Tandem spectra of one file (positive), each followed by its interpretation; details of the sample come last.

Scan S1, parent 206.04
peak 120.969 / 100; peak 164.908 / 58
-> Reads as inorganic or metal-containing ion. This scan alone may not settle the call. Confidence 0.78. tR 18.7 min.

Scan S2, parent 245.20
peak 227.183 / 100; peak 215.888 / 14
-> Reads as inorganic or metal-containing ion. This scan alone may not settle the call. Confidence 0.78. tR 18.7 min.

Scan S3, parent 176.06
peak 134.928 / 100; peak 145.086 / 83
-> Reads as inorganic or metal-containing ion. This scan alone may not settle the call. Confidence 0.78. tR 18.7 min.

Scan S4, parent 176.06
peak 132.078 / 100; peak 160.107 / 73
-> Reads as inorganic or metal-containing ion. This scan alone may not settle the call. Confidence 0.78. tR 18.8 min.

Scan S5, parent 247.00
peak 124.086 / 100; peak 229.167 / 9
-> Reads as inorganic or metal-containing ion. This scan alone may not settle the call. Confidence 0.78. tR 18.8 min.

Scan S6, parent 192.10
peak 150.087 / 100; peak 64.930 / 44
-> Reads as inorganic or metal-containing ion. This scan alone may not settle the call. Confidence 0.78. tR 18.8 min.

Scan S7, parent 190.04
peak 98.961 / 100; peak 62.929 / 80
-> Reads as inorganic or metal-containing ion. This scan alone may not settle the call. Confidence 0.78. tR 18.9 min.

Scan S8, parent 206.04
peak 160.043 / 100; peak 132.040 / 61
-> Reads as inorganic or metal-containing ion. This scan alone may not settle the call. Confidence 0.78. tR 18.9 min.

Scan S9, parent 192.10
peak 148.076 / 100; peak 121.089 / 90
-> Reads as inorganic or metal-containing ion. This scan alone may not settle the call. Confidence 0.78. tR 18.9 min.

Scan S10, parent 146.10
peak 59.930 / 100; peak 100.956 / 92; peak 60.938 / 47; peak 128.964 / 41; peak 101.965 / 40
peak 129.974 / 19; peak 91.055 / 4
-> Reads as inorganic or metal-containing ion. Confidence 0.80. tR 18.9 min.

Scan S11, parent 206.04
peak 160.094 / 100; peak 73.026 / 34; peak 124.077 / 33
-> Reads as inorganic or metal-containing ion. This scan alone may not settle the call. Confidence 0.78. tR 18.9 min.

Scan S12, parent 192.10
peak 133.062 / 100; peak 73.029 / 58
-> Reads as inorganic or metal-containing ion. This scan alone may not settle the call. Confidence 0.78. tR 18.9 min.

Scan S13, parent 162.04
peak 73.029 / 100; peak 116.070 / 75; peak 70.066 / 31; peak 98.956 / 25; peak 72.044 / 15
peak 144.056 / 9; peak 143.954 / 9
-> Unknown. tR 18.9 min.

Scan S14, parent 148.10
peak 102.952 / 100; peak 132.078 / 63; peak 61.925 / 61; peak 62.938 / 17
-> Reads as inorganic or metal-containing ion. This scan alone may not settle the call. Confidence 0.78. tR 18.9 min.

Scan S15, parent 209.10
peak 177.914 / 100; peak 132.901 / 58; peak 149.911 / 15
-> Reads as inorganic or metal-containing ion. This scan alone may not settle the call. Confidence 0.78. tR 19.0 min.

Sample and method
MS platform: ABI Sciex 5600 TripleTOF
Study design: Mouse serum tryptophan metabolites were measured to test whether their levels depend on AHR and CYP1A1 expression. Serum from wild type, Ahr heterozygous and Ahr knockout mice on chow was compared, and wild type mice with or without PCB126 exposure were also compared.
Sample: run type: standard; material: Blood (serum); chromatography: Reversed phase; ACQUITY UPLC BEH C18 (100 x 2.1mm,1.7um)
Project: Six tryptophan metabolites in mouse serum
